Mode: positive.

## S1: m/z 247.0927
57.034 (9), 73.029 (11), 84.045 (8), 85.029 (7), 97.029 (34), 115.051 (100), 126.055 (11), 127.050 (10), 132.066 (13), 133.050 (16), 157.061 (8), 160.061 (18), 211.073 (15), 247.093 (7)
[M+H]+ of C9H14N2O6; best candidate, uncertain: 5,6-Dihydrouridine, O=C1CCN(C2OC(CO)C(O)C2O)C(=O)N1. Estimated probability 0.66. Retention 79 s.
Chance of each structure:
- 5,6-Dihydrouridine, O=C1CCN(C2OC(CO)C(O)C2O)C(=O)N1 as [M+H]+ 66%
- NC(=O)CC(NC1OC(CO)C(O)C1O)C(=O)O as [M+H-H2O]+ 3%
- none of these 31%
Assigned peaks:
- 247.093: C9H15N2O6+ precursor
- 211.073: C9H11N2O4+ loss of 2 H2O
- 160.061: C6H10NO4+ loss of C3H5NO2
- 157.061: C6H9N2O3+ loss of C3H6O3
- 133.050: C5H9O4+ loss of C4H6N2O2
- 132.066: C5H10NO3+ loss of C4H5NO3
- 127.050: C5H7N2O2+ loss of C4H8O4
- 126.055: C6H8NO2+ loss of C3H7NO4
- 115.051: C4H7N2O2+ loss of C5H8O4
- 97.029: C5H5O2+ loss of C4H10N2O4
- 85.029: C4H5O2+ loss of C5H10N2O4
- 84.045: C4H6NO+ loss of C5H9NO5
- 73.029: C3H5O2+ loss of C6H10N2O4
- 57.034: C3H5O+ loss of C6H10N2O5

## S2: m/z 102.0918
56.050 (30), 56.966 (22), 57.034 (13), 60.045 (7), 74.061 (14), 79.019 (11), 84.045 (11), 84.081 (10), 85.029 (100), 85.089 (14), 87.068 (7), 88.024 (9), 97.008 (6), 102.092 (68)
Tentative composition C5H12NO+. May be an in-source fragment. Retention 83 s.

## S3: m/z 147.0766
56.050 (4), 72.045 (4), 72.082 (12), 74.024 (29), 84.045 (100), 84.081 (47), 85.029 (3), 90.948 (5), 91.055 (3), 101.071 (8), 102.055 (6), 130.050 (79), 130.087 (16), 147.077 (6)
[M+H]+ of C5H10N2O3, probably Glutamine, NC(=O)CCC(N)C(=O)O. Estimated probability 0.88. Retention 77 s.
Chance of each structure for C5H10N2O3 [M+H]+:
- Glutamine, NC(=O)CCC(N)C(=O)O 88%
- none of these 12%
Assigned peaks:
- 147.077: C5H11N2O3+ precursor
- 130.050: C5H8NO3+ loss of NH3
- 102.055: C4H8NO2+ loss of CH3NO
- 101.071: C4H9N2O+ loss of CH2O2
- 84.045: C4H6NO+ loss of CH5NO2
- 74.024: C2H4NO2+ loss of C3H7NO
- 72.082: C4H10N+ loss of CHNO3

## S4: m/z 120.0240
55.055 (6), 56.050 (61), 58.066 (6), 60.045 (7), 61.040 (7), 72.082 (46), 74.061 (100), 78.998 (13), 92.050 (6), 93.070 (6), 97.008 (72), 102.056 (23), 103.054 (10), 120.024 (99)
Unknown. Retention 88 s.

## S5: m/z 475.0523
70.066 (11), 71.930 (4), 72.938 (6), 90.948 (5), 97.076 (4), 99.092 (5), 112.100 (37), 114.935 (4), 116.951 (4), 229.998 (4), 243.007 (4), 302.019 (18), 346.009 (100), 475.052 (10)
Reads as iron adduct ion (FeC15H24O12Na+). Estimated probability 0.51. Retention 89 s.

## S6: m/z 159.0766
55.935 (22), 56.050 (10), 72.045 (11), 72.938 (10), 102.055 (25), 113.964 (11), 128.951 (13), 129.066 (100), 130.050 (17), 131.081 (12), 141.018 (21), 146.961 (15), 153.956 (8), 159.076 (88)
Tentative composition C6H11N2O3+. Estimated probability 0.51. Retention 87 s.
Assigned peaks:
- 159.076: C6H11N2O3+ precursor
- 131.081: C5H11N2O2+ loss of CO
- 130.050: C5H8NO3+ loss of CH3N
- 129.066: C5H9N2O2+ loss of CH2O
- 102.055: C4H8NO2+ loss of C2H3NO
- 72.045: C3H6NO+ loss of C3H5NO2
- 56.050: C3H6N+ loss of C3H5NO3

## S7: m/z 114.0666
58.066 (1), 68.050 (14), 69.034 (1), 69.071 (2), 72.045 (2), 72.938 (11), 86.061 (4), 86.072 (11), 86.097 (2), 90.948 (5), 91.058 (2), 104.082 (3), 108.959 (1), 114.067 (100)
Tentative composition C4H8N3O+. Retention 82 s.

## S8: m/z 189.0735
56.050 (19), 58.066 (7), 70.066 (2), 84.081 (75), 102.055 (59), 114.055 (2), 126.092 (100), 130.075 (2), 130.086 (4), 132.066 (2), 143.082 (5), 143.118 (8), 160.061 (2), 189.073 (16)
Unassigned. Retention 77 s.

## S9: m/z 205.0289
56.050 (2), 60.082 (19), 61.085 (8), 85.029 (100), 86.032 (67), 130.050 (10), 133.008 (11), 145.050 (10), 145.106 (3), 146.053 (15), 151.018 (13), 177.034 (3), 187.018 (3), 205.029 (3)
No confident match or formula. Retention 82 s.

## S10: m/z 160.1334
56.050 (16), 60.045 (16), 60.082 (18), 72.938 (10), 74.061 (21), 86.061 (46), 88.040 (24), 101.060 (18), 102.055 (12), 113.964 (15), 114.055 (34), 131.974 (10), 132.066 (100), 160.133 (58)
Ion formula C8H18NO2+; adduct and structure open. Estimated probability 0.97. Retention 84 s.
Assigned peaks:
- 160.133: C8H18NO2+ precursor
- 102.055: C4H8NO2+ loss of C4H10
- 101.060: C5H9O2+ loss of C3H9N
- 88.040: C3H6NO2+ loss of C5H12
- 86.061: C4H8NO+ loss of C4H10O
- 74.061: C3H8NO+ loss of C5H10O
- 60.082: C3H10N+ loss of C5H8O2
- 60.045: C2H6NO+ loss of C6H12O
- 56.050: C3H6N+ loss of C5H12O2

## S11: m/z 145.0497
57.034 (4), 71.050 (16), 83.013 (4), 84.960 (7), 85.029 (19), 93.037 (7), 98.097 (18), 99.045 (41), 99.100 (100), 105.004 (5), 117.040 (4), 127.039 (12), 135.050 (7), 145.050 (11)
Ion formula C6H9O4+; adduct and structure open. A better scan would help confirm this. Retention 78 s.

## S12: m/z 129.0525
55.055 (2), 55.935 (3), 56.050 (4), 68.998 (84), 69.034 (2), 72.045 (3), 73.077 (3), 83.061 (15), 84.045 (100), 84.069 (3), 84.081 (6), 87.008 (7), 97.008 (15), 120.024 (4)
Tentative composition C4H10NaO3+. This ion alone may not settle the call. Retention 87 s.

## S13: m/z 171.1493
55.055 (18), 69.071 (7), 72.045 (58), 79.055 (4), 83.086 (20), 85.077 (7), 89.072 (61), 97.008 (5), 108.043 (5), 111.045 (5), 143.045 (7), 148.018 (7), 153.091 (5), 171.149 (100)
C9H19N2O+; most likely C9H18N2O as [M+H]+. No structure assigned. Estimated probability 0.89. Retention 83 s.
Chance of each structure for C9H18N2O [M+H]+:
- 3-Cyclohexyl-1,1-dimethylurea, CN(C)C(=O)NC1CCCCC1 48%
- none of these 52%
Assigned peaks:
- 171.149: C9H19N2O+ precursor
- 89.072: C3H9N2O+ loss of C6H10
- 85.077: C4H9N2+ loss of C5H10O
- 83.086: C6H11+ loss of C3H8N2O
- 79.055: C6H7+ loss of C3H12N2O
- 72.045: C3H6NO+ loss of C6H13N
- 69.071: C5H9+ loss of C4H10N2O
- 55.055: C4H7+ loss of C5H12N2O

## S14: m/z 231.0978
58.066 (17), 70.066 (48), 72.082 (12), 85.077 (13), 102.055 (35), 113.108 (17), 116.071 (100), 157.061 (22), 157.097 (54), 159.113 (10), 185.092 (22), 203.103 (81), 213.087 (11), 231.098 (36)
C9H15N2O5+; most likely C9H14N2O5 as [M+H]+. No structure assigned. Likely class: Carboxylic acids and derivatives. Estimated probability 0.84. Retention 79 s.
Assigned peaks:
- 231.098: C9H15N2O5+ precursor
- 213.087: C9H13N2O4+ loss of H2O
- 203.103: C8H15N2O4+ loss of CO
- 185.092: C8H13N2O3+ loss of CH2O2
- 159.113: C7H15N2O2+ loss of C2O3
- 157.097: C7H13N2O2+ loss of C2H2O3
- 157.061: C6H9N2O3+ loss of C3H6O2
- 116.071: C5H10NO2+ loss of C4H5NO3
- 113.108: C6H13N2+ loss of C3H2O5
- 102.055: C4H8NO2+ loss of C5H7NO3
- 85.077: C4H9N2+ loss of C5H6O5
- 72.082: C4H10N+ loss of C5H5NO5
- 70.066: C4H8N+ loss of C5H7NO5
- 58.066: C3H8N+ loss of C6H7NO5

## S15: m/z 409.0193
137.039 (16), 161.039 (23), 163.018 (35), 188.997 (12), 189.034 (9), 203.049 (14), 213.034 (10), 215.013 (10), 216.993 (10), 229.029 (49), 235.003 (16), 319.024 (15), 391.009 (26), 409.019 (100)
Likely metal adduct ion. Estimated probability 0.76. Retention 86 s.

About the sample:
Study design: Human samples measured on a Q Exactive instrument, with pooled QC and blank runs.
Method: Q Exactive
Run type: pooled QC
Study: data grenoble-08-06-2020-blabla
Accession: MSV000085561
